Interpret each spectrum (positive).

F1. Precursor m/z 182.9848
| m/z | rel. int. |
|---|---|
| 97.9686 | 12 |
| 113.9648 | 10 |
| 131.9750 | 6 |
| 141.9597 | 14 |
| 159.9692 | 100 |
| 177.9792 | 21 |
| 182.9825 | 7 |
Reads as inorganic or metal-containing ion. Estimated probability 0.80. Eluted at 10.0 min.

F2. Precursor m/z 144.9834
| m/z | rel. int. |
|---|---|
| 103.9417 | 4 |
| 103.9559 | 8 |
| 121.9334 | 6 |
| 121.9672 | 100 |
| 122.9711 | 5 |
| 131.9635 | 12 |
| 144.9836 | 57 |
Tentative composition C5H2N2NaS+. This scan alone may not settle the call. Much of the strong signal is not assigned to this ion. Eluted at 9.9 min.

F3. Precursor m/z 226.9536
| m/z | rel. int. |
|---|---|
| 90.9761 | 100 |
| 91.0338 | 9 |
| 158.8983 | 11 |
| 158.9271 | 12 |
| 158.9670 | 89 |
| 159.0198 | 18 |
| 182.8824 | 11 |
Reads as inorganic or metal-containing ion. Estimated probability 0.80. Eluted at 9.9 min.

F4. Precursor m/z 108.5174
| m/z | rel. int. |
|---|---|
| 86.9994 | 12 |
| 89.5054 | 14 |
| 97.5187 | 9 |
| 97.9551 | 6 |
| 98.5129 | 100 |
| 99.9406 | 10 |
Reads as inorganic or metal-containing ion. This scan alone may not settle the call. Estimated probability 0.78. Eluted at 10.0 min.

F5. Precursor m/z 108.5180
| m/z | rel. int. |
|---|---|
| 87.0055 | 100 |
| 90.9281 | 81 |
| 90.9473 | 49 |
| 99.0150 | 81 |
Reads as inorganic or metal-containing ion. This scan alone may not settle the call. Estimated probability 0.78. Eluted at 10.0 min.

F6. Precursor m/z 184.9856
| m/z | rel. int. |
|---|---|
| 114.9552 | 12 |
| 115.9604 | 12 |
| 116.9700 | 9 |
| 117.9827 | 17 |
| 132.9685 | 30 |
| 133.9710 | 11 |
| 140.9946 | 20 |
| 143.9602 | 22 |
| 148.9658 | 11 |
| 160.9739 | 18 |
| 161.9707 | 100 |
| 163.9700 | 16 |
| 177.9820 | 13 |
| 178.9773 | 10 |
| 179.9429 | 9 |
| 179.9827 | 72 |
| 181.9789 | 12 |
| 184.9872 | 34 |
Reads as inorganic or metal-containing ion. This scan alone may not settle the call. Estimated probability 0.78. Eluted at 10.0 min.

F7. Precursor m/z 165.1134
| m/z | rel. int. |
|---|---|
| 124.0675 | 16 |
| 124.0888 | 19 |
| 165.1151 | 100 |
Tentative composition C8H13N4+. This scan alone may not settle the call. Eluted at 10.0 min.

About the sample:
Organism: Homo sapiens
Instrument: maXis
Study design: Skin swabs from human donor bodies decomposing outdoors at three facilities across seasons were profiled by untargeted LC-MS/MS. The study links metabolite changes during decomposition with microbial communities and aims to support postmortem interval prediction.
Material: skin swab
Method: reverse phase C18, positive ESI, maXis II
Clinical group: deceased
Treatment: decomposition of donor body outdoors
Extract: 80% methanol
Project: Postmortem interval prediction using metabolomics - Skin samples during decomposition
